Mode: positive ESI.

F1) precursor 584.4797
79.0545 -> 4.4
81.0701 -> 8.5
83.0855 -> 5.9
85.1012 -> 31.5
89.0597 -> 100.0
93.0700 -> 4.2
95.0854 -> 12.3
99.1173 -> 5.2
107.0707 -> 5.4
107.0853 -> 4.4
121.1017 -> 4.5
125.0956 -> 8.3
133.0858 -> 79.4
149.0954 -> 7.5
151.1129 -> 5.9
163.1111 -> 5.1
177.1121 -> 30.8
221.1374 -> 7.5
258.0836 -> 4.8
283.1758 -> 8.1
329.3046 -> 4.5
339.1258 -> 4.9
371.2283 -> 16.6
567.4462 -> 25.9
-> Low-mass fragments fit 107.0707 C4H11O3+, 99.1173 C7H15+, 95.0854 C7H11+, 89.0597 C4H9O2+, 85.1012 C6H13+, 83.0855 C6H11+, 81.0701 C6H9+. Retention time: 409 s.

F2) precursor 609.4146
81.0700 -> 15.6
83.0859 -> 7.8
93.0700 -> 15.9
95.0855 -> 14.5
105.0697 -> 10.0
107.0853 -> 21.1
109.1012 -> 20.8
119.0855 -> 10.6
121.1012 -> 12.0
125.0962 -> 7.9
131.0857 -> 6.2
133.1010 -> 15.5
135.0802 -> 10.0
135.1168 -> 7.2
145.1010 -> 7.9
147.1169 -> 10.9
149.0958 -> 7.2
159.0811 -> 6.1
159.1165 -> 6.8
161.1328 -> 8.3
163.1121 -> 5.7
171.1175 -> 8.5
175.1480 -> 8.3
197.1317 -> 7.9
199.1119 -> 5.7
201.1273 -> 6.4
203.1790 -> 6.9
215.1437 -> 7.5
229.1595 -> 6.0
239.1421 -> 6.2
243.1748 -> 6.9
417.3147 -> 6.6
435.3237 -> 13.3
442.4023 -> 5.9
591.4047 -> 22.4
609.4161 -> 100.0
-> Best ion formula, uncertain: C38H57O6+. Retention time: 391 s.
Fragment ions: 81.0700 C6H9+; 83.0859 C6H11+; 93.0700 C7H9+; 95.0855 C7H11+; 105.0697 C8H9+; 107.0853 C8H11+; 109.1012 C8H13+; 119.0855 C9H11+; 131.0857 C10H11+; 135.1168 C10H15+; 145.1010 C11H13+; 147.1169 C11H15+; 149.0958 C10H13O+; 159.0811 C11H11O+; 159.1165 C12H15+; 161.1328 C12H17+; 163.1121 C11H15O+; 171.1175 C13H15+; 175.1480 C13H19+; 197.1317 C15H17+; 199.1119 C14H15O+; 201.1273 C14H17O+; 203.1790 C15H23+; 215.1437 C15H19O+; 229.1595 C16H21O+; 239.1421 C17H19O+; 243.1748 C17H23O+; 417.3147 C30H41O+; 591.4047 C38H55O5+ (H2O lost); 609.4161 precursor

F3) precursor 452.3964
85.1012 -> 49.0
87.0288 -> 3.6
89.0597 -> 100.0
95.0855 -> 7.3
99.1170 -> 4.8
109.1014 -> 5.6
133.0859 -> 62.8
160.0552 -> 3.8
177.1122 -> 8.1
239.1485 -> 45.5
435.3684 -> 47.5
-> [M+NH4]+ of C24H50O6; a weak lead is CCCCCCCCCCCCCCOCCOCCOCCOCCOCCO or something close to it. Class: Organooxygen compounds. Retention time: 408 s.
Fragment ions: 85.1012 C6H13+; 95.0855 C7H11+; 99.1170 C7H15+; 109.1014 C8H13+; 239.1485 C10H23O6+; 435.3684 C24H51O6+ (NH3 lost)
Ranked candidates for C24H50O6 [M+NH4]+: CCCCCCCCCCCCCCOCCOCCOCCOCCOCCO (0.53); something else (0.47)

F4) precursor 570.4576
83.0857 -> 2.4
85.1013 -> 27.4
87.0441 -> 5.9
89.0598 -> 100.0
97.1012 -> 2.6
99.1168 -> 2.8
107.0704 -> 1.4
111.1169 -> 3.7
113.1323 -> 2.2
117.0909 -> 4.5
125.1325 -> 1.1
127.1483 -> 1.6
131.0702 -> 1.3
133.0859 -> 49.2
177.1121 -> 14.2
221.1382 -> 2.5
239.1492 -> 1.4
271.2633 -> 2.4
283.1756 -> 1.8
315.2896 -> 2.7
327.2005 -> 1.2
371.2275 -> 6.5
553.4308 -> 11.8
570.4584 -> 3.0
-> C29H64NO9+; most likely C29H60O9 as [M+NH4]+. No structure assigned. Class: Organooxygen compounds. Retention time: 394 s.
Fragment ions: 85.1013 C6H13+; 87.0441 C4H7O2+; 89.0598 C4H9O2+; 117.0909 C6H13O2+; 177.1121 C8H17O4+; 371.2275 C16H35O9+; 553.4308 C29H61O9+ (NH3 lost); 570.4584 precursor
Ranked candidates for C29H60O9 [M+NH4]+: CCCCCCCCCCCCCOCCOCCOCCOCCOCCOCCOCCOCCO (0.24); CCCCCCCCCCCCOCCOCCOCCOCCOCCOCCOCCOCCOC (0.04); CC(C)CCCCCCCCCCOCCOCCOCCOCCOCCOCCOCCOCCO (0.03); something else (0.69)

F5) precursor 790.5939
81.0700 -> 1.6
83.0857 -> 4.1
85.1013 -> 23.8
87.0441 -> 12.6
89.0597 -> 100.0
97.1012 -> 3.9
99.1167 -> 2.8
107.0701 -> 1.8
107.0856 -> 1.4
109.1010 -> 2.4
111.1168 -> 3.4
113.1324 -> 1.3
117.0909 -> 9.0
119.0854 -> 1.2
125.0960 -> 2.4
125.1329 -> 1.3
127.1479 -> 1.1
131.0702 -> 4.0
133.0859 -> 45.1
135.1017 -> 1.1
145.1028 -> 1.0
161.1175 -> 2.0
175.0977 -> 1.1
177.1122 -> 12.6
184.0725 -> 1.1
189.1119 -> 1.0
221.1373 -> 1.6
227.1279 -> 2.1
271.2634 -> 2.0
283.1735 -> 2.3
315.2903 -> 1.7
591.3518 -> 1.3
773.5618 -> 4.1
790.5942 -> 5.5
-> Low-mass fragments fit 117.0909 C6H13O2+, 89.0597 C4H9O2+, 87.0441 C4H7O2+, 85.1013 C6H13+. Retention time: 389 s.

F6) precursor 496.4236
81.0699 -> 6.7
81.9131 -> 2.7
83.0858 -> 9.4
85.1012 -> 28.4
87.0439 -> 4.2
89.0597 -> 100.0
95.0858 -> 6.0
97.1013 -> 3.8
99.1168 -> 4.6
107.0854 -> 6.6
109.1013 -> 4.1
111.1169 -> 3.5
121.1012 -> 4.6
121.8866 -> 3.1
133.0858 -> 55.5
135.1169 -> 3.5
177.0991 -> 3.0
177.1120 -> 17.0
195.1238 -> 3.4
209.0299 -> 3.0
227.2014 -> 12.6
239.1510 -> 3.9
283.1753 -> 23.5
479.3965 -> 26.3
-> Losses from the precursor: NH3 to 479.3965. Low-mass fragments fit 107.0854 C8H11+, 95.0858 C7H11+, 89.0597 C4H9O2+, 85.1012 C6H13+, 83.0858 C6H11+, 81.0699 C6H9+. Retention time: 409 s.

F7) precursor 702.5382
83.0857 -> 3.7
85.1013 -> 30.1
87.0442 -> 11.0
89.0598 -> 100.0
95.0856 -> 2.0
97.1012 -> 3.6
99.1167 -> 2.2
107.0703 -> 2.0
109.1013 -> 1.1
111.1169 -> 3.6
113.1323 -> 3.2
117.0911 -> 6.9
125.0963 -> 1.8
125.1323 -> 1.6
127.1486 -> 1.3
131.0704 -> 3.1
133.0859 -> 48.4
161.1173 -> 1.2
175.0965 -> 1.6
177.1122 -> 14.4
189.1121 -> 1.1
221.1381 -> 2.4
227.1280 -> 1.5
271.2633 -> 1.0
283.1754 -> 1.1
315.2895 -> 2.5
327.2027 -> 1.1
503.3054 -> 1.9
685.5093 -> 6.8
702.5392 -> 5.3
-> C35H76NO12+; most likely C35H72O12 as [M+NH4]+. No structure assigned. Class: Organooxygen compounds. Retention time: 387 s.
Fragment ions: 85.1013 C6H13+; 87.0442 C4H7O2+; 89.0598 C4H9O2+; 117.0911 C6H13O2+; 177.1122 C8H17O4+; 685.5093 C35H73O12+ (NH3 lost); 702.5392 precursor
Ranked candidates for C35H72O12 [M+NH4]+: CCCCCCCCCCCCCOCCOCCOCCOCCOCCOCCOCCOCCOCCOCCOCCO (0.47); CC(C)CCCCCCCCCCOCCOCCOCCOCCOCCOCCOCCOCCOCCOCCOCCO (0.04); something else (0.49)

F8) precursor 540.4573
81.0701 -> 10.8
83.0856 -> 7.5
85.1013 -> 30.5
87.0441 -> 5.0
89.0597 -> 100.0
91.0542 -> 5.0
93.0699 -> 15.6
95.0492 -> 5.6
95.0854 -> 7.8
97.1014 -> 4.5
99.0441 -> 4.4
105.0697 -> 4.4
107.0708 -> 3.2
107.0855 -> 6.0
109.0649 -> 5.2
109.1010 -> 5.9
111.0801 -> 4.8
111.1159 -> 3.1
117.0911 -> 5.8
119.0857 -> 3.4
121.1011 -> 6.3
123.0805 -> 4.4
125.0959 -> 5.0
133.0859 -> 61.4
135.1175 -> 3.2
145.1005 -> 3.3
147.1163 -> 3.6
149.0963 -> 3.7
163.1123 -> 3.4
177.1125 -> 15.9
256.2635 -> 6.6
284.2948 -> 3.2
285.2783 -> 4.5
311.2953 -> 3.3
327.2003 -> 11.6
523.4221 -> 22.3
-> Low-mass fragments fit 117.0911 C6H13O2+, 109.1010 C8H13+, 109.0649 C7H9O+, 107.0855 C8H11+, 95.0854 C7H11+, 95.0492 C6H7O+, 93.0699 C7H9+, 89.0597 C4H9O2+, 87.0441 C4H7O2+, 85.1013 C6H13+, 83.0856 C6H11+, 81.0701 C6H9+. Retention time: 408 s.

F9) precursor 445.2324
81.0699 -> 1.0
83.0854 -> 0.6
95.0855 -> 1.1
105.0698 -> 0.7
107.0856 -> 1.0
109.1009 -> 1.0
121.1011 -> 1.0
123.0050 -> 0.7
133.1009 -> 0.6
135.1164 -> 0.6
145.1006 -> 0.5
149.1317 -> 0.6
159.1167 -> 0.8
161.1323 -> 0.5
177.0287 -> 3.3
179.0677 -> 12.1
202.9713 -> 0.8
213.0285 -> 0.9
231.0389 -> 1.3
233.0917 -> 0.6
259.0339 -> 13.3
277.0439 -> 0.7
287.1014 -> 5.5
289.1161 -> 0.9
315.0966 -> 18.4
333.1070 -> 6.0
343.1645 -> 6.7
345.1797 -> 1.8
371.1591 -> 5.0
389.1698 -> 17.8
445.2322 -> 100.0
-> Tentatively dibutyl 2-dibutoxyphosphorylbutanedioate, CCCCOC(=O)CC(C(=O)OCCCC)P(=O)(OCCCC)OCCCC (C20H39O7P, [M+Na]+). Retention time: 405 s.
Fragment ions: 81.0699 C6H9+; 95.0855 C7H11+; 107.0856 C8H11+; 109.1009 C8H13+; 159.1167 C12H15+; 177.0287 C4H11NaO4P+; 179.0677 C8H12NaO3+; 202.9713 C4H5NaO6P+; 213.0285 C7H11NaO4P+; 231.0389 C7H13NaO5P+; 259.0339 C8H13NaO6P+; 287.1014 C11H21NaO5P+; 315.0966 C12H21NaO6P+; 333.1070 C12H23NaO7P+; 343.1645 C15H29NaO5P+; 345.1797 C15H31NaO5P+; 371.1591 C16H29NaO6P+ (C4H10O lost); 389.1698 C16H31NaO7P+ (C4H8 lost); 445.2322 precursor
Ranked candidates for C20H39O7P [M+Na]+: dibutyl 2-dibutoxyphosphorylbutanedioate, CCCCOC(=O)CC(C(=O)OCCCC)P(=O)(OCCCC)OCCCC (0.54); CC(C)COC(=O)CC(C(=O)OCC(C)C)P(=O)(OCC(C)C)OCC(C)C (in silico) (0.06); something else (0.40)

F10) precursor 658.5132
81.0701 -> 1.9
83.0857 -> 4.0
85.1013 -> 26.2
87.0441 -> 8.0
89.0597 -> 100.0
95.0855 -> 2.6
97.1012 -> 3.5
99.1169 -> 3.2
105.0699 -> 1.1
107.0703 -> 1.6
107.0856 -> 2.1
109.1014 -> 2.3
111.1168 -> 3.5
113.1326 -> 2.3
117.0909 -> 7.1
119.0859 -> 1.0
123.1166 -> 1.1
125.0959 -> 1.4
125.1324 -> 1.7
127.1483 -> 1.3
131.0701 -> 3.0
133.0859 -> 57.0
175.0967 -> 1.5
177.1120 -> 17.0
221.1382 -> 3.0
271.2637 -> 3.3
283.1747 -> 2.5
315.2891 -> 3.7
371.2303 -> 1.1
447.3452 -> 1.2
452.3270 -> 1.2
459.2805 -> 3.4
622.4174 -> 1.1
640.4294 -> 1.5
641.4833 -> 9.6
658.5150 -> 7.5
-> [M+NH4]+ of C33H68O11; a weak lead is C13-Alcohol-10-ethoxylate, CCCCCCCCCCCCCOCCOCCOCCOCCOCCOCCOCCOCCOCCOCCO or something close to it. Class: Organooxygen compounds. Retention time: 393 s.
Fragment ions: 83.0857 C6H11+; 85.1013 C6H13+; 87.0441 C4H7O2+; 89.0597 C4H9O2+; 117.0909 C6H13O2+; 177.1120 C8H17O4+; 641.4833 C33H69O11+ (NH3 lost); 658.5150 precursor
Ranked candidates for C33H68O11 [M+NH4]+: C13-Alcohol-10-ethoxylate, CCCCCCCCCCCCCOCCOCCOCCOCCOCCOCCOCCOCCOCCOCCO (0.41); CC(C)CCCCCCCCCCOCCOCCOCCOCCOCCOCCOCCOCCOCCOCCO (0.05); something else (0.54)

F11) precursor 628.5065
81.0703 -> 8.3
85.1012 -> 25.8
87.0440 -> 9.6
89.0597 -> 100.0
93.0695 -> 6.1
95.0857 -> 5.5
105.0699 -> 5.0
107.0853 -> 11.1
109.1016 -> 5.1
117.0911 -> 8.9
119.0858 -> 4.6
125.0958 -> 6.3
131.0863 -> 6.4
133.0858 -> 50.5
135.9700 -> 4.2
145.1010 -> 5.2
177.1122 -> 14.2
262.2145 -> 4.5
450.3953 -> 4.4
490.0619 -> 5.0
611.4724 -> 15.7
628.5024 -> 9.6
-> Low-mass fragments fit 145.1010 C11H13+, 117.0911 C6H13O2+, 109.1016 C8H13+, 107.0853 C8H11+, 95.0857 C7H11+, 93.0695 C7H9+, 89.0597 C4H9O2+, 87.0440 C4H7O2+, 85.1012 C6H13+, 81.0703 C6H9+. Retention time: 404 s.

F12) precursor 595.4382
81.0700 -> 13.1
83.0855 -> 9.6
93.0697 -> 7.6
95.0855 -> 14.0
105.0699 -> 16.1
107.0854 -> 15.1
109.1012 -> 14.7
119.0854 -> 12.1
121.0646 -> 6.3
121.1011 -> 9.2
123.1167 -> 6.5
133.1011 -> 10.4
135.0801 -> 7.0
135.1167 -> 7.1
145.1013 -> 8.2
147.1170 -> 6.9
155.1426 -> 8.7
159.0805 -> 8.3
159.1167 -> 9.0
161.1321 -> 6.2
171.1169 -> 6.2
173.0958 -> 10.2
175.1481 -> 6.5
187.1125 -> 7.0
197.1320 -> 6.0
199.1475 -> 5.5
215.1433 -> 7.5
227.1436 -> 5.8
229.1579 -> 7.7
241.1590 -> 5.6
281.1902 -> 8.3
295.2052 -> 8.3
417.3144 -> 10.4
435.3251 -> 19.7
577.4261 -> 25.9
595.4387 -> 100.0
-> Best ion formula, uncertain: C38H59O5+. A better scan would help confirm this. Retention time: 400 s.
Fragment ions: 81.0700 C6H9+; 83.0855 C6H11+; 93.0697 C7H9+; 95.0855 C7H11+; 105.0699 C8H9+; 107.0854 C8H11+; 109.1012 C8H13+; 119.0854 C9H11+; 121.0646 C8H9O+; 123.1167 C9H15+; 135.1167 C10H15+; 145.1013 C11H13+; 147.1170 C11H15+; 155.1426 C10H19O+; 159.0805 C11H11O+; 159.1167 C12H15+; 161.1321 C12H17+; 171.1169 C13H15+; 173.0958 C12H13O+; 175.1481 C13H19+; 187.1125 C13H15O+; 197.1320 C15H17+; 199.1475 C15H19+; 215.1433 C15H19O+; 227.1436 C16H19O+; 229.1579 C16H21O+; 241.1590 C17H21O+; 281.1902 C20H25O+; 295.2052 C21H27O+; 417.3144 C30H41O+; 435.3251 C30H43O2+; 577.4261 C38H57O4+ (H2O lost); 595.4387 precursor

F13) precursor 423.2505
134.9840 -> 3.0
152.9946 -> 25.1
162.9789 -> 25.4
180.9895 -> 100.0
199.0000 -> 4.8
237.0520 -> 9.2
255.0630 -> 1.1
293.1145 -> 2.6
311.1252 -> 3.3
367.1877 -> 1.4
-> Tentatively dibutyl 2-dibutoxyphosphorylbutanedioate, CCCCOC(=O)CC(C(=O)OCCCC)P(=O)(OCCCC)OCCCC (C20H39O7P, [M+H]+). Class: Organic phosphonic acids and derivatives. Retention time: 404 s.
Fragment ions: 152.9946 C3H6O5P+; 162.9789 C4H4O5P+; 180.9895 C4H6O6P+; 199.0000 C4H8O7P+; 237.0520 C8H14O6P+
Ranked candidates for C20H39O7P [M+H]+: dibutyl 2-dibutoxyphosphorylbutanedioate, CCCCOC(=O)CC(C(=O)OCCCC)P(=O)(OCCCC)OCCCC (0.63); something else (0.37)

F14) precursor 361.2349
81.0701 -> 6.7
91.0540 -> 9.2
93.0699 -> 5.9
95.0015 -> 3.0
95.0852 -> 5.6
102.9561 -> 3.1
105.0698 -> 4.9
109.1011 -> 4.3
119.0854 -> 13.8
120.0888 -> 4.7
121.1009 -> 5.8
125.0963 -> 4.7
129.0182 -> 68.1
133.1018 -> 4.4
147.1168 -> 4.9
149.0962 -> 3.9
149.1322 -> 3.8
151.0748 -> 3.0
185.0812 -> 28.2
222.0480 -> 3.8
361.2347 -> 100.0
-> Best ion formula, uncertain: C20H34NaO4+. A better scan would help confirm this. Retention time: 407 s.
Fragment ions: 81.0701 C6H9+; 91.0540 C7H7+; 93.0699 C7H9+; 95.0852 C7H11+; 105.0698 C8H9+; 109.1011 C8H13+; 119.0854 C9H11+; 129.0182 C5H5O4+; 147.1168 C11H15+; 149.0962 C10H13O+; 149.1322 C11H17+; 151.0748 C9H11O2+; 185.0812 C9H13O4+; 361.2347 precursor

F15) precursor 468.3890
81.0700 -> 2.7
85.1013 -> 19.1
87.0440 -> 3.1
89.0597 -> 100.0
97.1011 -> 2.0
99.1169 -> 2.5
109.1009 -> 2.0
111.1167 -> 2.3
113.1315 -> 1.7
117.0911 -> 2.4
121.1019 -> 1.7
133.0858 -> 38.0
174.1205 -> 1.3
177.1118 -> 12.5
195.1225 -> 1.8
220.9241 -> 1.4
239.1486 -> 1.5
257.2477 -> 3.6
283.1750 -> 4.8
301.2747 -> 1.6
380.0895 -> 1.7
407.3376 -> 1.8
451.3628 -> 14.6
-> C24H54NO7+; most likely C24H50O7 as [M+NH4]+. No structure assigned. Class: Organooxygen compounds. Retention time: 395 s.
Fragment ions: 85.1013 C6H13+; 283.1750 C12H27O7+; 451.3628 C24H51O7+ (NH3 lost)
Ranked candidates for C24H50O7 [M+NH4]+: Hexaethylene glycol monododecyl ether, CCCCCCCCCCCCOCCOCCOCCOCCOCCOCCO (0.38); CCCCCCCCCCC(C)OCCOCCOCCOCCOCCOCCO (in silico) (0.05); something else (0.57)

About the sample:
Study organism: Homo sapiens
Instrument: Q Exactive
Study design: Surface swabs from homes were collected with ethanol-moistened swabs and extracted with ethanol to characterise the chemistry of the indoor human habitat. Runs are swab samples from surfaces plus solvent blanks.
Setting: house
Material: surface swab
Extract: ethanol
Study: Homechem LCMS data
